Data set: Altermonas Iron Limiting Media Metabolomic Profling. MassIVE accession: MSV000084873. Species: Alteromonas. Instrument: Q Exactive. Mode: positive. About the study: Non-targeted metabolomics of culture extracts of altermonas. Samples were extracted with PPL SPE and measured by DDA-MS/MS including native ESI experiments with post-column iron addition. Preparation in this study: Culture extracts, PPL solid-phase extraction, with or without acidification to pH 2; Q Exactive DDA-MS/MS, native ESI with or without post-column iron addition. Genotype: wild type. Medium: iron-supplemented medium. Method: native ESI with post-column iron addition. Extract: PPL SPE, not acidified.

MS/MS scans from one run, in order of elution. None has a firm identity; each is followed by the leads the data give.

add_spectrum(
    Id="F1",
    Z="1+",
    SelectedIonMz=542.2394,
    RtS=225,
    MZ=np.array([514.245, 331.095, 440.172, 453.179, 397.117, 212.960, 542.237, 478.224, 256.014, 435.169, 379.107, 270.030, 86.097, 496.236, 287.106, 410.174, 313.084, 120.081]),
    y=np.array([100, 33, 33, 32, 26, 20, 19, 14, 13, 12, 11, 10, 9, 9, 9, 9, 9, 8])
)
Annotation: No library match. Formula: undetermined. Losses from the precursor: CO to 514.245, CH2O2 + H2O to 478.224. Low-mass fragments fit 120.081 C8H10N+, 86.097 C5H12N+.

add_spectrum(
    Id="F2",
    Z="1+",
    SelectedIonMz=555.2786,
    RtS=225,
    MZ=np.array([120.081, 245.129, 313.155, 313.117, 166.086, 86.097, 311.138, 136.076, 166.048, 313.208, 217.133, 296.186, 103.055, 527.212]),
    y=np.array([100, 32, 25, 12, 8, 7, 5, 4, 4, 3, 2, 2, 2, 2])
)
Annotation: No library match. Formula: undetermined. Low-mass fragments fit 120.081 C8H10N+, 86.097 C5H12N+.

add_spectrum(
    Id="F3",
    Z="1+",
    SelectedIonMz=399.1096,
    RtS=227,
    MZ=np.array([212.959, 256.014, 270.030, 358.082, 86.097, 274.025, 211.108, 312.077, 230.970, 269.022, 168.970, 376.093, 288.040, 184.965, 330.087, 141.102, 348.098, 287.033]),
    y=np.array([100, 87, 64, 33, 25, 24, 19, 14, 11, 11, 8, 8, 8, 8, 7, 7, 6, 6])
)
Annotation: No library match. Tentative formulas, best first: C14H19N6O6S+ 0.14. Low-mass fragments fit 141.102 C7H13N2O+, 86.097 C5H12N+.

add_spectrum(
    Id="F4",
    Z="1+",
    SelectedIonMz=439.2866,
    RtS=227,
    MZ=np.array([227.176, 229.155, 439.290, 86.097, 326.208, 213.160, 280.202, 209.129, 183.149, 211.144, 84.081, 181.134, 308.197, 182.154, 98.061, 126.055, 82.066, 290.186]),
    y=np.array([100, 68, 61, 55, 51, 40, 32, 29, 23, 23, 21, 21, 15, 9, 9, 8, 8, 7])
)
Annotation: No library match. Formula: undetermined. Low-mass fragments fit 126.055 C6H8NO2+, 98.061 C5H8NO+, 86.097 C5H12N+, 84.081 C5H10N+, 82.066 C5H8N+.

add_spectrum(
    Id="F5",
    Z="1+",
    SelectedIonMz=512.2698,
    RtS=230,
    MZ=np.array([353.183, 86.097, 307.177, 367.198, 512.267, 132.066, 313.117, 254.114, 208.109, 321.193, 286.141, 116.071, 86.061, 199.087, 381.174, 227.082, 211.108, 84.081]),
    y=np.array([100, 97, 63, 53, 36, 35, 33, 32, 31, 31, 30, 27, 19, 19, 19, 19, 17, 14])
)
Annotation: Ion C23H38N5O8+, likely [M+H]+ of C23H37N5O8; structure open. A better scan would help confirm this. Confidence 0.74.
Annotated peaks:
- 84.081 = C5H10N+
- 86.061 = C4H8NO+
- 86.097 = C5H12N+
- 116.071 = C5H10NO2+
- 132.066 = C5H10NO3+
- 199.087 = C12H11N2O+
- 208.109 = C10H14N3O2+
- 211.108 = C10H15N2O3+
- 227.082 = C13H11N2O2+
- 254.114 = C11H16N3O4+
- 286.141 = C12H20N3O5+
- 313.117 = C14H19NO7+•
- 321.193 = C16H25N4O3+
- 353.183 = C16H25N4O5+
- 367.198 = C17H27N4O5+
- 512.267 = C23H38N5O8+ (precursor)

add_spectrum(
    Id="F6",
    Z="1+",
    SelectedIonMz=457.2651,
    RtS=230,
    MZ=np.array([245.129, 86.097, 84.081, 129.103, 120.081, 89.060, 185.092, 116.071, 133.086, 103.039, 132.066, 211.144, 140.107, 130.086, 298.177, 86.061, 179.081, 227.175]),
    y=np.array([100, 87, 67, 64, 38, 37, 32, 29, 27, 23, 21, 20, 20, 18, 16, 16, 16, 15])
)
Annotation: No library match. Tentative formulas, best first: C21H37N4O7+ 0.23. Low-mass fragments fit 140.107 C8H14NO+, 133.086 C6H13O3+, 132.066 C5H10NO3+, 130.086 C6H12NO2+, 129.103 C6H13N2O+, 120.081 C8H10N+, 116.071 C5H10NO2+, 103.039 C4H7O3+, 89.060 C4H9O2+, 86.097 C5H12N+, 84.081 C5H10N+.

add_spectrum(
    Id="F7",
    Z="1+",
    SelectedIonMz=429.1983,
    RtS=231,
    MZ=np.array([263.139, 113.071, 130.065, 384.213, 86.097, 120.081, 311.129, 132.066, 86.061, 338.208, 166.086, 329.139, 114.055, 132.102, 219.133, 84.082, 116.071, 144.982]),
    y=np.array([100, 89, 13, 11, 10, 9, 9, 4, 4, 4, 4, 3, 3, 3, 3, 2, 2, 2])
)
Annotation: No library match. Tentative formulas, best first: C18H29N4O8+ 0.15. Low-mass fragments fit 130.065 C9H8N+, 120.081 C8H10N+, 113.071 C5H9N2O+, 86.097 C5H12N+.

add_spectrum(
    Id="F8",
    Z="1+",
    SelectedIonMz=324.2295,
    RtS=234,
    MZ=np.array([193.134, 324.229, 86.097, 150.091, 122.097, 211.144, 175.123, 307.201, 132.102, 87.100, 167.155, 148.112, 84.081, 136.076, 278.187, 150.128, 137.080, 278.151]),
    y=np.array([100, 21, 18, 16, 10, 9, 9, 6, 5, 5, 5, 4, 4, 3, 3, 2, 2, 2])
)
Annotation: Best ion formula, uncertain: C17H30N3O3+. Confidence 0.77.
Annotated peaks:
- 86.097 = C5H12N+
- 122.097 = C8H12N+
- 132.102 = C6H14NO2+
- 150.091 = C9H12NO+
- 167.155 = C10H19N2+
- 175.123 = C11H15N2+
- 193.134 = C11H17N2O+
- 211.144 = C11H19N2O2+
- 307.201 = C17H27N2O3+ loss of NH3
- 324.229 = C17H30N3O3+ (precursor)

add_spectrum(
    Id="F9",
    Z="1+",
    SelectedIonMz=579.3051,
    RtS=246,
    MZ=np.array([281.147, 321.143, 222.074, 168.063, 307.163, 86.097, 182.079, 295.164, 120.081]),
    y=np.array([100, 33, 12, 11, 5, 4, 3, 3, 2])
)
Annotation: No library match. Tentative formulas, best first: C31H44N2NaO7+ 0.29.

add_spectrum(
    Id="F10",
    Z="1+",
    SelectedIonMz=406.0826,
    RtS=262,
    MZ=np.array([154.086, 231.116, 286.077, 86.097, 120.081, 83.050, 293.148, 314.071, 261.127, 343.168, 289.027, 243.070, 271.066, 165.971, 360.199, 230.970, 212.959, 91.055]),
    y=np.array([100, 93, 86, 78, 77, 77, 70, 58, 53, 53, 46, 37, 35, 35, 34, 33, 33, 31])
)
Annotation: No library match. Formula: undetermined. Low-mass fragments fit 154.086 C8H12NO2+, 120.081 C8H10N+, 91.055 C7H7+, 86.097 C5H12N+, 83.050 C5H7O+.

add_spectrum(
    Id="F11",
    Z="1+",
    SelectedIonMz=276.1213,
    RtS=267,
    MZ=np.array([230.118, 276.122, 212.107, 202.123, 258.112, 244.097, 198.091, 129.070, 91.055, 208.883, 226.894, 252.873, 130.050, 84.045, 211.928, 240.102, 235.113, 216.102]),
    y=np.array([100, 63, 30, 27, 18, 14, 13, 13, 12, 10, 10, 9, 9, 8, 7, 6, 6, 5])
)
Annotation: Best ion formula, uncertain: C15H18NO4+. Confidence 0.74.
Annotated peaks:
- 84.045 = C4H6NO+
- 91.055 = C7H7+
- 129.070 = C10H9+
- 130.050 = C5H8NO3+
- 198.091 = C13H12NO+ loss of C2H6O3
- 202.123 = C13H16NO+ loss of C2H2O3
- 212.107 = C14H14NO+ loss of CH2O2 + H2O
- 216.102 = C13H14NO2+ loss of C2H4O2
- 230.118 = C14H16NO2+ loss of CH2O2
- 240.102 = C15H14NO2+ loss of 2 H2O
- 244.097 = C14H14NO3+ loss of CH4O
- 258.112 = C15H16NO3+ loss of H2O
- 276.122 = C15H18NO4+ (precursor)

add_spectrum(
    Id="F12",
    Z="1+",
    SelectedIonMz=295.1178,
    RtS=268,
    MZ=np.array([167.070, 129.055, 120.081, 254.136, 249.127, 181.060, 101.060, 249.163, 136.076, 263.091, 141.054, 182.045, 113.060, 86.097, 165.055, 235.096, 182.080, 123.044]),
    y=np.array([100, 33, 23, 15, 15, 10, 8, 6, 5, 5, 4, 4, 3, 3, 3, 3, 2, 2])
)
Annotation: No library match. Formula: undetermined. Low-mass fragments fit 129.055 C6H9O3+, 120.081 C8H10N+, 101.060 C5H9O2+.

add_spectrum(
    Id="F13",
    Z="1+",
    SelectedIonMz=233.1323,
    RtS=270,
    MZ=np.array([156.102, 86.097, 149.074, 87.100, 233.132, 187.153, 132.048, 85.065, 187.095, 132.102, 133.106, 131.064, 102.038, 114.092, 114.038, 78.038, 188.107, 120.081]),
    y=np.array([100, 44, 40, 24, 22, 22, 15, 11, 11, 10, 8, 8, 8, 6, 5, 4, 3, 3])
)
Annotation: Ion C10H21N2O2S+, likely [M+H]+ of C10H20N2O2S; structure open. Class: Carboxylic acids and derivatives. Confidence 0.80.
Chance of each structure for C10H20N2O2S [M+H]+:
- 0.13 CC(C)CC(=O)NCCC(=O)NCCS (in silico)
- 0.87 not listed
Annotated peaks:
- 85.065 = C5H9O+
- 86.097 = C5H12N+
- 102.038 = C4H8NS+
- 114.038 = C5H8NS+
- 114.092 = C6H12NO+
- 131.064 = C5H11N2S+
- 132.048 = C5H10NOS+
- 132.102 = C6H14NO2+
- 149.074 = C5H13N2OS+ loss of C5H8O
- 156.102 = C8H14NO2+ loss of C2H7NS
- 233.132 = C10H21N2O2S+ (precursor)

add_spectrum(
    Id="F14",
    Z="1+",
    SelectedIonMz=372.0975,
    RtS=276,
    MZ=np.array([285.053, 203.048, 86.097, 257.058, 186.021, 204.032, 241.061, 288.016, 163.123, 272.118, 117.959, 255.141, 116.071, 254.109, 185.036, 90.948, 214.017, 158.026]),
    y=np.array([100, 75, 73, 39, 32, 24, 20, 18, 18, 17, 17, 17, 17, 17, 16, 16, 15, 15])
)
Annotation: Likely iron adduct ion: FeC14H24N2O6+. Confidence 0.75.

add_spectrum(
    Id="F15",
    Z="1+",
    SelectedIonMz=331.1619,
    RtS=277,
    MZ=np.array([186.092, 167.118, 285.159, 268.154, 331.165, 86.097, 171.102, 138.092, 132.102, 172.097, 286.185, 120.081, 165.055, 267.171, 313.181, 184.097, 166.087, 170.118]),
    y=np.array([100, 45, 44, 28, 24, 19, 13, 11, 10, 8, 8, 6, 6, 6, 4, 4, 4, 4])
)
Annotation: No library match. Formula: undetermined. Low-mass fragments fit 172.097 C8H14NO3+, 171.102 C9H15O3+, 167.118 C9H15N2O+, 138.092 C8H12NO+, 132.102 C6H14NO2+, 120.081 C8H10N+, 86.097 C5H12N+.

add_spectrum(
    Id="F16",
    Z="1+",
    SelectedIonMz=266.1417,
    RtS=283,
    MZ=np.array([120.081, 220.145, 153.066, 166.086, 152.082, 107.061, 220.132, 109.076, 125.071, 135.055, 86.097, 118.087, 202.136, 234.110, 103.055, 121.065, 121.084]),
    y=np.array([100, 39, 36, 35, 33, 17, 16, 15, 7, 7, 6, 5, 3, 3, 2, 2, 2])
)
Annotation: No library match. Formula: undetermined. Low-mass fragments fit 120.081 C8H10N+, 118.087 C5H12NO2+, 109.076 C6H9N2+, 107.061 C6H7N2+, 86.097 C5H12N+.

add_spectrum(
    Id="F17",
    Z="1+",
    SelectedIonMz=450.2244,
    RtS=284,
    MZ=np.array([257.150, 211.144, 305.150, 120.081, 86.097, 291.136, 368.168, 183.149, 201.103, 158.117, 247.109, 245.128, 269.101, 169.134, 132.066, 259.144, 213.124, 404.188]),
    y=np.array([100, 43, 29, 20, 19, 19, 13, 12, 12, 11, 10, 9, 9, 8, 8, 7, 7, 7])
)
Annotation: Best ion formula, uncertain: C22H32N3O7+. Class: Carboxylic acids and derivatives. Confidence 0.66.
Annotated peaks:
- 86.097 = C5H12N+
- 120.081 = C8H10N+
- 132.066 = C5H10NO3+
- 158.117 = C8H16NO2+
- 169.134 = C9H17N2O+
- 183.149 = C10H19N2O+
- 201.103 = C12H13N2O+
- 211.144 = C11H19N2O2+
- 213.124 = C10H17N2O3+
- 245.128 = C14H17N2O2+
- 247.109 = C13H15N2O3+
- 257.150 = C12H21N2O4+
- 259.144 = C15H19N2O2+
- 305.150 = C16H21N2O4+

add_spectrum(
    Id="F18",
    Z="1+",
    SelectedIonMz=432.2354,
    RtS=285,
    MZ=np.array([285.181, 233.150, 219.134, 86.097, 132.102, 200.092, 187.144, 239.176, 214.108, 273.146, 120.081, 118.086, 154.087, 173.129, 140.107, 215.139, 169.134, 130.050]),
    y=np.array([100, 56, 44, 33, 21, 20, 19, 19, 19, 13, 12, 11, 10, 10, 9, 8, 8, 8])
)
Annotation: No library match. Tentative formulas, best first: C19H34N3O8+ 0.50. If right, neutral C19H33N3O8, [M+H]+. Under C19H34N3O8+: main product ions: 285.181 C14H25N2O4+, 239.176 C13H23N2O2+, 233.150 C10H21N2O4+, 219.134 C9H19N2O4+, 215.139 C10H19N2O3+, 214.108 C10H16NO4+, 200.092 C9H14NO4+, 187.144 C9H19N2O2+, 173.129 C8H17N2O2+, 169.134 C9H17N2O+, 154.087 C8H12NO2+, 140.107 C8H14NO+, 132.102 C6H14NO2+, 130.050 C5H8NO3+, 120.081 C8H10N+, 118.086 C5H12NO2+, 86.097 C5H12N+.

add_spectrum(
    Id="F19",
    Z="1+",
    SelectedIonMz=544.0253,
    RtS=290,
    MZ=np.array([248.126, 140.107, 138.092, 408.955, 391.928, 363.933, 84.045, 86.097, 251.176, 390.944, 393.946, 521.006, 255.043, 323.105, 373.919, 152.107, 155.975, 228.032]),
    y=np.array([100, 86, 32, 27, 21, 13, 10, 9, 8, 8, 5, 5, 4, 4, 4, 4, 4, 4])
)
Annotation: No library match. Formula: undetermined. Low-mass fragments fit 140.107 C8H14NO+, 138.092 C8H12NO+, 86.097 C5H12N+, 84.045 C4H6NO+.

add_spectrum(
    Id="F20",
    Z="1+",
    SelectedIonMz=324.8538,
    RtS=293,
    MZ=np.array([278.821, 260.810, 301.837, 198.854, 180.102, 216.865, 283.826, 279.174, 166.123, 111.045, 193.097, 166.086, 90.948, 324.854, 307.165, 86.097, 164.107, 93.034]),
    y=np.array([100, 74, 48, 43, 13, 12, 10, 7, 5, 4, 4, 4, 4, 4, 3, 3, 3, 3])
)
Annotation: Likely inorganic or metal-containing ion. Confidence 0.80.

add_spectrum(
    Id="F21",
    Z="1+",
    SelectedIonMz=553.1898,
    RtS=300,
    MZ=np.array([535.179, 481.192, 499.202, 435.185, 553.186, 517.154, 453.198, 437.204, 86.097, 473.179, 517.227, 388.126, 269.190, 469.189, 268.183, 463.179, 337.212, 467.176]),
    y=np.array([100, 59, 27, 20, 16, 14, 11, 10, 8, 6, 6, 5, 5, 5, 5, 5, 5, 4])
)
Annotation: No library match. Tentative formulas, best first: C33H30ClN2O4+ 0.19. Losses from the precursor: H2O to 535.179. Low-mass fragments fit 86.097 C5H12N+.

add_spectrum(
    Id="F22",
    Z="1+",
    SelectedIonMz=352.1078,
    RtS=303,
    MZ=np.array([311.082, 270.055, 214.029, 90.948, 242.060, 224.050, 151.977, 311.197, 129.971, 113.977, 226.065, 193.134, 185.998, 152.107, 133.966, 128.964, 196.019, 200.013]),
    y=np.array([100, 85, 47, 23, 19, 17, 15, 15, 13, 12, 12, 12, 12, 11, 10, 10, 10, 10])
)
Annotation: Likely iron adduct ion: FeC15H24N2O4+. Confidence 0.82.

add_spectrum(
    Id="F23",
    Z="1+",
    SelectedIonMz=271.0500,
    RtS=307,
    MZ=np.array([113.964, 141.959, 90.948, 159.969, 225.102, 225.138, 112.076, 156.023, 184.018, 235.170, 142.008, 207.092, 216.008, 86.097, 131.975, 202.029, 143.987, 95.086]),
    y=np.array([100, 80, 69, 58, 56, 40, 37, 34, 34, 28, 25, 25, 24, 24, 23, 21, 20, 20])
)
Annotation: Likely iron adduct ion: FeC10H17NO4+. Confidence 0.76.

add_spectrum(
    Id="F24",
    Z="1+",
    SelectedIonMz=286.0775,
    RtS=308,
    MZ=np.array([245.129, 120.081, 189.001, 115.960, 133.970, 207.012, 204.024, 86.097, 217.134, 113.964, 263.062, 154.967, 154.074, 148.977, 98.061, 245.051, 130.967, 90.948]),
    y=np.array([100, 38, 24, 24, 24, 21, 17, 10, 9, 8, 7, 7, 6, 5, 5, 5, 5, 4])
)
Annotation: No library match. Formula: undetermined.

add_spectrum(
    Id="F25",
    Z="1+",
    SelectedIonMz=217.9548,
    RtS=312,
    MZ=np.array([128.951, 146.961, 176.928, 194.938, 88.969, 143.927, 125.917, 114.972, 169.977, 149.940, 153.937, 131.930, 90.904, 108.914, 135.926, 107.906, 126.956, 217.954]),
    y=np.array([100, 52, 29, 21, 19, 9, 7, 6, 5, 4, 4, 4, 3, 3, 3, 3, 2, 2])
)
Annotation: Likely inorganic or metal-containing ion. Confidence 0.80.
